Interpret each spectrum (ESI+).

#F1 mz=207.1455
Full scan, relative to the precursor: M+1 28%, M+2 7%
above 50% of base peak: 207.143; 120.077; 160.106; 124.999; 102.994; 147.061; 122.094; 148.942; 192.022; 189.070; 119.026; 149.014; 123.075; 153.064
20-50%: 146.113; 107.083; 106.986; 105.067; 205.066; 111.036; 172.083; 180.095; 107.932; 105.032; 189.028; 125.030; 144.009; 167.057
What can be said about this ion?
Unknown. RT 129 s. Collision energy 14.

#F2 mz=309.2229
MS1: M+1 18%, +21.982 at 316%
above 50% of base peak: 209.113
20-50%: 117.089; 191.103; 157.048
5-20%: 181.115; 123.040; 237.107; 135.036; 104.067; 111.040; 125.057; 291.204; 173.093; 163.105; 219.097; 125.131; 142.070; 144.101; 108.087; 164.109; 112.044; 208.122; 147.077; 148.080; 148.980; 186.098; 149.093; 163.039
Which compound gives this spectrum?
Fragments with one fitting formula: 125.131 C9H17+. RT 342 s. Collision energy 22.

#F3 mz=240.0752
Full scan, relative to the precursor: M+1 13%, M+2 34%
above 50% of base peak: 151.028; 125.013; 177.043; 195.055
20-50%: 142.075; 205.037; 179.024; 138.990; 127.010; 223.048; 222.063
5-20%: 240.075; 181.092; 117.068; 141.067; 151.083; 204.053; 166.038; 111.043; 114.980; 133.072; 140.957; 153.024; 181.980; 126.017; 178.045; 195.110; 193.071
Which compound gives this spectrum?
Precursor loses NH3 to 223.048, H2O + NH3 to 205.037, CH3NO to 195.055. Fragments with one fitting formula: 117.068 C9H9+, 111.043 C6H7O2+. RT 147 s. Collision energy 17.

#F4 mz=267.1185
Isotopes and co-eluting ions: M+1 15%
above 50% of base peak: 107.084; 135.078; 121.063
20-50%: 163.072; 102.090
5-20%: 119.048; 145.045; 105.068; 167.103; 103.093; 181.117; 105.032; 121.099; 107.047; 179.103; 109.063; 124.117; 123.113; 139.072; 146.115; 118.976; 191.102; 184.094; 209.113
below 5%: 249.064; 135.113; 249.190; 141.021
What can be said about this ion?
Ion formula probably C12H20NaO5+. The call may need more than this one scan. RT 361 s. Collision energy 19.

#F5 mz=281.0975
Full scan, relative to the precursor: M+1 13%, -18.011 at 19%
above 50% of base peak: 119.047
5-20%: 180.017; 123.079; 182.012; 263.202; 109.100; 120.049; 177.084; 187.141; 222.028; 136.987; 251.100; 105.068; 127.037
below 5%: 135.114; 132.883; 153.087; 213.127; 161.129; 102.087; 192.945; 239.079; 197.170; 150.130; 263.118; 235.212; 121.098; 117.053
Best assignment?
Precursor loses C6H10O5 to 119.047. Fragments with one fitting formula: 109.100 C8H13+, 105.068 C8H9+. RT 346 s. Collision energy 20.

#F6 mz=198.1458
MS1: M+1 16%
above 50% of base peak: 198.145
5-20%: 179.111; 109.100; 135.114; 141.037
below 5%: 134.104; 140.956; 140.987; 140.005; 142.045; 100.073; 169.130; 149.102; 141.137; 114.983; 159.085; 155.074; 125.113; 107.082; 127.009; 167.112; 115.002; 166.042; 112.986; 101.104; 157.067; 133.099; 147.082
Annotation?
Precursor loses C3H9NO2 to 107.082. Fragments with one fitting formula: 141.137 C8H17N2+. RT 220 s. Collision energy 13.

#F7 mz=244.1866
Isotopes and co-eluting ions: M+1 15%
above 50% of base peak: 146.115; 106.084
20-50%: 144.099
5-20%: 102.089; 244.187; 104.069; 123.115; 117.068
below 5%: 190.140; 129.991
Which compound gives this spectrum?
No annotation. RT 306 s. Collision energy 17.

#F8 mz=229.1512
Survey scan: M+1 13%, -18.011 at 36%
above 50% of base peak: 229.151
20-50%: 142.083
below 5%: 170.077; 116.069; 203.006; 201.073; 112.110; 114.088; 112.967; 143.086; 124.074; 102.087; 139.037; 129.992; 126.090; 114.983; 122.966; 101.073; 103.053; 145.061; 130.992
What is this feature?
Precursor loses C3H9N to 170.077. Fragments with one fitting formula: 112.110 C7H14N+. RT 251 s. Collision energy 16.

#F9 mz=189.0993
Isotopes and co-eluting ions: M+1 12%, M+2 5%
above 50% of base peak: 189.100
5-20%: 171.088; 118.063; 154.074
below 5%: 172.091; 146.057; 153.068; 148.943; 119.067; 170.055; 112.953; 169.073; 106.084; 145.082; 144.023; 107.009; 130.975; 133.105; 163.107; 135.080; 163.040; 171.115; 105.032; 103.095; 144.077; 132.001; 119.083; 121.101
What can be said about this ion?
Precursor loses H2O to 171.088. Fragments with one fitting formula: 135.080 C9H11O+. RT 288 s. Collision energy 13.

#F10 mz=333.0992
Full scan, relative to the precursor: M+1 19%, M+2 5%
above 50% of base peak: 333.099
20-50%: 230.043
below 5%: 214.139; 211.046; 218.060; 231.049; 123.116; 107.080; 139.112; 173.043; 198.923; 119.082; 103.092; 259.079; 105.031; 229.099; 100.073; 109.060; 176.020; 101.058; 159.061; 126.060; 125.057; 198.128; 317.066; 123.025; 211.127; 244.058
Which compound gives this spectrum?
Fragments with one fitting formula: 123.116 C9H15+, 107.080 C3H11N2O2+. RT 317 s. Collision energy 24.

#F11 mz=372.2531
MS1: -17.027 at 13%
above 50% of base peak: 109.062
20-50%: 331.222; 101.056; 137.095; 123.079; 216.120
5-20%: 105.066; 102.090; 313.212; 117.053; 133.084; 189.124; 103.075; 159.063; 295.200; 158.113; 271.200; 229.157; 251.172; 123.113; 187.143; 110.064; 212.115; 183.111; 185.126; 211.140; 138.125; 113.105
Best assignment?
Fragments with one fitting formula: 117.053 C5H9O3+, 103.075 C5H11O2+. RT 363 s. Collision energy 27.

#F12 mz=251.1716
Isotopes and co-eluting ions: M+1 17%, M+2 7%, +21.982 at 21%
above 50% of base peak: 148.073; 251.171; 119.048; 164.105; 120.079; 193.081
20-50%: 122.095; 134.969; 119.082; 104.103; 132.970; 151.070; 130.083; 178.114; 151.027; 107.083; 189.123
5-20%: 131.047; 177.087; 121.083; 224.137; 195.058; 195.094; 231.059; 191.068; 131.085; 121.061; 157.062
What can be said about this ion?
Not annotated. RT 278 s. Collision energy 18.

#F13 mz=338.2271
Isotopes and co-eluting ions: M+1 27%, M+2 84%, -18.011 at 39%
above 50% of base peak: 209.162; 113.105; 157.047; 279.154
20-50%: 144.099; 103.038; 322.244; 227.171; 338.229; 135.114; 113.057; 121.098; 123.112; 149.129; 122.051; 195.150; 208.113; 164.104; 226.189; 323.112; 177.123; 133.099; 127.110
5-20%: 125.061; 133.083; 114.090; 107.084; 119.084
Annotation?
Composition C17H33NNaO4+; not identified further. This ion alone may not settle the call. RT 362 s. Collision energy 25.

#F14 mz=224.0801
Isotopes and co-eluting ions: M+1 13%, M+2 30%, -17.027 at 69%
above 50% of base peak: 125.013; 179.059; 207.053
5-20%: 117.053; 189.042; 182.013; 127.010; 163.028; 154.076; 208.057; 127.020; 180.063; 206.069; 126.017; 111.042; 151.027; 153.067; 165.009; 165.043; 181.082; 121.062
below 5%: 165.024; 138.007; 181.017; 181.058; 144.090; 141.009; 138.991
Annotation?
Ion formula probably C13H10N3O+. The call may need more than this one scan. RT 263 s. Collision energy 15.

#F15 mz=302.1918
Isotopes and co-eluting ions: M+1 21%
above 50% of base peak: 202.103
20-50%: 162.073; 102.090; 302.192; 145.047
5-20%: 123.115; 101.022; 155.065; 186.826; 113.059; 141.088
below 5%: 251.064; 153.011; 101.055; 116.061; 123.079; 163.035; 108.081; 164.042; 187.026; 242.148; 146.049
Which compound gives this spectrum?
Fragments with one fitting formula: 101.022 C4H5O3+. RT 256 s. Collision energy 22.

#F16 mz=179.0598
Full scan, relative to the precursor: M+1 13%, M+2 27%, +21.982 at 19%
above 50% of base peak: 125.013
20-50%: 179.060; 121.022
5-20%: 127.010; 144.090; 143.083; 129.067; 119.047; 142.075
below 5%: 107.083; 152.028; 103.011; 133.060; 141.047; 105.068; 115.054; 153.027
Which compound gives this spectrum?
Ion formula probably C11H12Cl+. The call may need more than this one scan. Some main peaks are unassigned, so the spectrum may be mixed. RT 289 s. Collision energy 12.

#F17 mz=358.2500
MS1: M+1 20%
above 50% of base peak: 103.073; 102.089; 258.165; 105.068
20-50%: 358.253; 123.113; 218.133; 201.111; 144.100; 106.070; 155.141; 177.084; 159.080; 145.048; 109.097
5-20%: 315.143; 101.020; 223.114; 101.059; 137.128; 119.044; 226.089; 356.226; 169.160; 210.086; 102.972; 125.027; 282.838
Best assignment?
Fragments with one fitting formula: 101.059 C5H9O2+. RT 371 s. Collision energy 26.2.

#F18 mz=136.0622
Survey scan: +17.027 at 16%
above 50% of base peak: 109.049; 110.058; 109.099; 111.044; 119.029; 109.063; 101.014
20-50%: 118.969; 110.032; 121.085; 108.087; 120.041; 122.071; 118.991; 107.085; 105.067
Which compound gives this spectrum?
No confident match or formula. RT 237 s. Collision energy 8.

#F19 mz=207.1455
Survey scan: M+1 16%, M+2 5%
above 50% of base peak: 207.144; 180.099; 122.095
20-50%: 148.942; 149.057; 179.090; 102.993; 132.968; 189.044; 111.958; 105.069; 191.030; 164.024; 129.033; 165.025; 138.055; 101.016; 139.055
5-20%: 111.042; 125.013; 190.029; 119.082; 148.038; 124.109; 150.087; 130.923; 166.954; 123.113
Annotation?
No annotation. RT 158 s. Collision energy 14.

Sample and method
Source: Homo sapiens
Instrument: Agilent 6550 QTOF
Method: RPLC positive mode
Material: follicular fluid
Clinical group: unexplained infertility
Sample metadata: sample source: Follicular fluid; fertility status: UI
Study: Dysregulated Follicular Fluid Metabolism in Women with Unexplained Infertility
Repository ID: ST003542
